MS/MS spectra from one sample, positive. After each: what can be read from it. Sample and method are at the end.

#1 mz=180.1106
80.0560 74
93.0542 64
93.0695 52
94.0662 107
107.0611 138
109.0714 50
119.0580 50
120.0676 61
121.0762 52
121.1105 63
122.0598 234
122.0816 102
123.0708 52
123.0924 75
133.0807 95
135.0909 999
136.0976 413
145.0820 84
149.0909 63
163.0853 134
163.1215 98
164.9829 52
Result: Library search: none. Formula: undetermined. Fragments with one fitting formula: 149.0909 C5H13N2O3+, 135.0909 C8H11N2+, 122.0816 C4H12NO3+. Observed at 178 s.

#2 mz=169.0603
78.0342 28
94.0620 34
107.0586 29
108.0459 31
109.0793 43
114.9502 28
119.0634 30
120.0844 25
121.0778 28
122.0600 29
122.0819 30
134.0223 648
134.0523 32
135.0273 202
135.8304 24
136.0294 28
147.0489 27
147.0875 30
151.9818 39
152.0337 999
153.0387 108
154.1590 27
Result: Ion formula probably C7H9N2O3+. This spectrum alone may not be enough to confirm it. Observed at 183 s.
Ranked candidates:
  5% NNc1c(O)cccc1C(=O)O as [M+H]+ (in silico)
  5% 5-hydrazinyl-2-hydroxybenzoic acid, NNc1ccc(O)c(C(=O)O)c1 as [M+H]+
  5% 3-hydrazinyl-2-hydroxybenzoic acid, NNc1cccc(C(=O)O)c1O as [M+H]+
  4% 3-hydrazinyl-4-hydroxybenzoic acid, NNc1cc(C(=O)O)ccc1O as [M+H]+
  4% 2-Nitrosobenzoic acid, O=Nc1ccccc1C(=O)O as [M+NH4]+
  77% none of these

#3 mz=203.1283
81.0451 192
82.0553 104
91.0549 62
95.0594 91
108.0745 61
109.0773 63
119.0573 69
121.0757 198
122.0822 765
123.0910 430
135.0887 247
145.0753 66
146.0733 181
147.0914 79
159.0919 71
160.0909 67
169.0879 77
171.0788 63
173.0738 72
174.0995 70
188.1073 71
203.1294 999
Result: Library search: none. Formula: undetermined. Fragments with one fitting formula: 145.0753 C9H9N2+, 123.0910 C7H11N2+, 121.0757 C7H9N2+, 81.0451 C4H5N2+. Observed at 184 s.

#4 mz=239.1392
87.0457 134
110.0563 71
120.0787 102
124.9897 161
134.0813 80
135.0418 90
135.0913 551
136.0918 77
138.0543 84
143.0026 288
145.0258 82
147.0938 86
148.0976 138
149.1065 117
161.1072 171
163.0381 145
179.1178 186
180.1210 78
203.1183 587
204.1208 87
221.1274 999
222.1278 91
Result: C12H19N2O3+; most likely C12H18N2O3 as [M+H]+. No structure assigned. Observed at 185 s.
Ranked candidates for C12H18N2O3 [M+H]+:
  29% N-[3-[bis(2-hydroxyethyl)amino]phenyl]acetamide, CC(=O)Nc1cccc(N(CCO)CCO)c1
  71% none of these

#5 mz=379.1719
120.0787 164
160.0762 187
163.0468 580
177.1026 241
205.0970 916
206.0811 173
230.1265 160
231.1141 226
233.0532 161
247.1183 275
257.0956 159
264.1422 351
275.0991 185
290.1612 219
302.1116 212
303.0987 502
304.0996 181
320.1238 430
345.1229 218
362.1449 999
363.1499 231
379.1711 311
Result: Fragments: 362.1449 C16H20N5O5+, 320.1238 C15H18N3O5+, 205.0970 C11H13N2O2+. C16H23N6O5+; most likely C16H22N6O5 as [M+H]+. No structure assigned. Observed at 186 s.

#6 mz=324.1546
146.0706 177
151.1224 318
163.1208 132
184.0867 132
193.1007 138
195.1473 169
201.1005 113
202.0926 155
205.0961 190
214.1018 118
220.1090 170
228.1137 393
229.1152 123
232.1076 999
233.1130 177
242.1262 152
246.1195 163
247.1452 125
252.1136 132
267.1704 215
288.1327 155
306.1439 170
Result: Ion formula probably C15H22N3O5+. Another ion of the same compound would help confirm this. Observed at 186 s.

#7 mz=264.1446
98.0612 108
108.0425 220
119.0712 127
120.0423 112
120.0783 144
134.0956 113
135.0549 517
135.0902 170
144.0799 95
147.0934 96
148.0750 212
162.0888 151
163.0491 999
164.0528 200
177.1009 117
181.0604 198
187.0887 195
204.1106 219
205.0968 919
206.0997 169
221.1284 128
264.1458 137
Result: Peaks explained: 205.0968 C11H13N2O2+, 163.0491 C8H7N2O2+. Ion formula probably C12H18N5O2+. Observed at 188 s.

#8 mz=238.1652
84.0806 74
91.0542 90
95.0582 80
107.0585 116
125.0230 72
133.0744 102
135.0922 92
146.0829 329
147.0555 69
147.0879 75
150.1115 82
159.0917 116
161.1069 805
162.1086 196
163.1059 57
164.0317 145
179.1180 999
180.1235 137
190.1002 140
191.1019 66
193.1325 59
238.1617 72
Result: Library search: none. Formula: undetermined. Fragments with one fitting formula: 150.1115 C6H16NO3+. Observed at 190 s.

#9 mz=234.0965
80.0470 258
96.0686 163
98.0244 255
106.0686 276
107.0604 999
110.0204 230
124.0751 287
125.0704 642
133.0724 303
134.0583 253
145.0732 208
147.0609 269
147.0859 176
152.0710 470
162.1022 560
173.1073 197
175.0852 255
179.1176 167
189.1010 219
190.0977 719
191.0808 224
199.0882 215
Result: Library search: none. Formula: undetermined. Fragments with one fitting formula: 98.0244 C4H4NO2+. Observed at 191 s.

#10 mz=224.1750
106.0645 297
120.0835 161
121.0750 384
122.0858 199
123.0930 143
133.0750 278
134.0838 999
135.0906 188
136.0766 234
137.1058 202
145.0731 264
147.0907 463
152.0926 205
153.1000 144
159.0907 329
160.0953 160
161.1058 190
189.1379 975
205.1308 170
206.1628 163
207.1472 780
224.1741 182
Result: Ion formula probably C12H22N3O+. Another ion of the same compound would help confirm this. Observed at 195 s.

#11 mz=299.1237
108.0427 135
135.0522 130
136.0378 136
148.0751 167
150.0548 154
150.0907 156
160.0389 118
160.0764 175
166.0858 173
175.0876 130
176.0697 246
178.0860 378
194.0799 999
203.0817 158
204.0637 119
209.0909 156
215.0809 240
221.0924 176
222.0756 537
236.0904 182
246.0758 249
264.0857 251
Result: Ion formula probably C13H19N2O6+. Observed at 195 s.

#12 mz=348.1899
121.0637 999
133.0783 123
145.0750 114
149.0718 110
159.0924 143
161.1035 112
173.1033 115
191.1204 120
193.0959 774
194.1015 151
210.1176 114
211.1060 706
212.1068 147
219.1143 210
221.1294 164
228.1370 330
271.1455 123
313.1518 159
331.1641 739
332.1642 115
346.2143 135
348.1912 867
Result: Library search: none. Formula candidates: C18H26N3O4+ 0.49; C16H27N3NaO4+ 0.20. Precursor loses NH3 to 331.1641, H2O + NH3 to 313.1518. Observed at 195 s.

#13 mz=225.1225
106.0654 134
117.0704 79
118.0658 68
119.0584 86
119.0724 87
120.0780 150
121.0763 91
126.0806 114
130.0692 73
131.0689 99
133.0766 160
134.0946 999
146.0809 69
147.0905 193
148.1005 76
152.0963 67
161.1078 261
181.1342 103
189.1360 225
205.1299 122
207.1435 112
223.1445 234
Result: C11H17N2O3+; most likely C11H16N2O3 as [M+H]+. No structure assigned. A better scan would help confirm this. Observed at 197 s.

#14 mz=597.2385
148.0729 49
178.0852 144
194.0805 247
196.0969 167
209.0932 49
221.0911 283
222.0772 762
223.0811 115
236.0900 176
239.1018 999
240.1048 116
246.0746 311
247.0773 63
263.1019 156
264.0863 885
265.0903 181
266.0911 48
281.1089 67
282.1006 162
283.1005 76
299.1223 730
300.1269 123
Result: Ion formula probably C26H37N4O12+. Observed at 199 s.

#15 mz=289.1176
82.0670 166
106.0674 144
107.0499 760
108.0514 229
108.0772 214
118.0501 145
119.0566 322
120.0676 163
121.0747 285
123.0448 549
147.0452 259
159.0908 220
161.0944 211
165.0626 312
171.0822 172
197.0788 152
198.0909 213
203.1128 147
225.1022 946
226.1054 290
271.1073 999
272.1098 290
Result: Fragments: 271.1073 C15H15N2O3+, 225.1022 C14H13N2O+, 107.0499 C7H7O+. C15H17N2O4+; most likely C15H16N2O4 as [M+H]+. No structure assigned. Observed at 200 s.
Ranked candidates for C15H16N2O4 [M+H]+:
  46% Apaziquone, Cn1c(C=CCO)c(CO)c2c1C(=O)C=C(N1CC1)C2=O
  54% none of these

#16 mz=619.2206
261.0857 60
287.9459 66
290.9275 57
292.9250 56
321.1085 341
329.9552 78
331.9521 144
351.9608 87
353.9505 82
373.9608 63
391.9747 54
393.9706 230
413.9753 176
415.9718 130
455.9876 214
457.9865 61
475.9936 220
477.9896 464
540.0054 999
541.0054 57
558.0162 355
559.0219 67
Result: Ion formula probably C26H36N4NaO12+. Another ion of the same compound would help confirm this. Some main peaks are unassigned, so the spectrum may be mixed. Observed at 200 s.

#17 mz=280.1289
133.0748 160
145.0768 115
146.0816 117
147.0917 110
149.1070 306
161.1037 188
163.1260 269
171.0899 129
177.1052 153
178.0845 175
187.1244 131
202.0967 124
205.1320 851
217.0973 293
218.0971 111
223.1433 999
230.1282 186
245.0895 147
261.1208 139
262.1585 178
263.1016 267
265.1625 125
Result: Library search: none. Formula: undetermined. Precursor loses NH3 to 263.1016. Fragments with one fitting formula: 146.0816 C6H12NO3+. Observed at 201 s.

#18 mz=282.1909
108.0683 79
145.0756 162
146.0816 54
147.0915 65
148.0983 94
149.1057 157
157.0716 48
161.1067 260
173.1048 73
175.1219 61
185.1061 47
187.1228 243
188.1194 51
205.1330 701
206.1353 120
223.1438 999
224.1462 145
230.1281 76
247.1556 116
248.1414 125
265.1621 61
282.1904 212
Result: Fragment formulas: 223.1438 C12H19N2O2+, 205.1330 C12H17N2O+. Ion formula probably C13H24N5O2+. Observed at 201 s.

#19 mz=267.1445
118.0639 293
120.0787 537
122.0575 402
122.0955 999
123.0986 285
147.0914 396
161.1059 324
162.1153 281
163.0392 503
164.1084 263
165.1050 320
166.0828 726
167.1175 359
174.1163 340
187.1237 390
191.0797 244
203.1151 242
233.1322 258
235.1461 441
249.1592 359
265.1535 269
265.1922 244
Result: Ion formula probably C12H19N4O3+. A better scan would help confirm this. Observed at 203 s.

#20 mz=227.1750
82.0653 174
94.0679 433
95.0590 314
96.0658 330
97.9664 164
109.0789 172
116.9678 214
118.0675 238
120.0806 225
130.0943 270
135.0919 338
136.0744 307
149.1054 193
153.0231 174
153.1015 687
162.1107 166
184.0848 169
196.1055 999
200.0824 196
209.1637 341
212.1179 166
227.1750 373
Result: Ion formula probably C12H23N2O2+. Some main peaks are unassigned, so the spectrum may be mixed. Observed at 203 s.

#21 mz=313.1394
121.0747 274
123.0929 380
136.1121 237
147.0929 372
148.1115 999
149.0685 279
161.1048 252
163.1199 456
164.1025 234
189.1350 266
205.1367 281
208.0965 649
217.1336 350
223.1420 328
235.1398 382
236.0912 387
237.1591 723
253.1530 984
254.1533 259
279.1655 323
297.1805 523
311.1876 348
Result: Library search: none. Formula candidates: C14H21N2O6+ 0.25. Fragments with one fitting formula: 148.1115 C10H14N+, 136.1121 C9H14N+. Observed at 204 s.

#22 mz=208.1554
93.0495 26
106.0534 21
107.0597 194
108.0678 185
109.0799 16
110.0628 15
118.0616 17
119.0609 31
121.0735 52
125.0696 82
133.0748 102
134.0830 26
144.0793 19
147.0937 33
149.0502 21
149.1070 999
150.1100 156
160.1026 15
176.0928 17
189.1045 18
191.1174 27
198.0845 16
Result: C10H18N5+; most likely C10H17N5 as [M+H]+. No structure assigned. Observed at 205 s.

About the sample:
Source: Solanum tuberosum
Mass spectrometer: maXis Impact
Study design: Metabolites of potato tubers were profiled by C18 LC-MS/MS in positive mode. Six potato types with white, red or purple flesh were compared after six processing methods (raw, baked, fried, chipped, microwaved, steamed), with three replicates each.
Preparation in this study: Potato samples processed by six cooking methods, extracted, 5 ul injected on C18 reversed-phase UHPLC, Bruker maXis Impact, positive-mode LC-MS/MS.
Flesh color: Purple
Treatment: Chips
Method: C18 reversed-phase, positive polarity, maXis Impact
Strain: Purple Majesty
Material: potato tuber
Dataset: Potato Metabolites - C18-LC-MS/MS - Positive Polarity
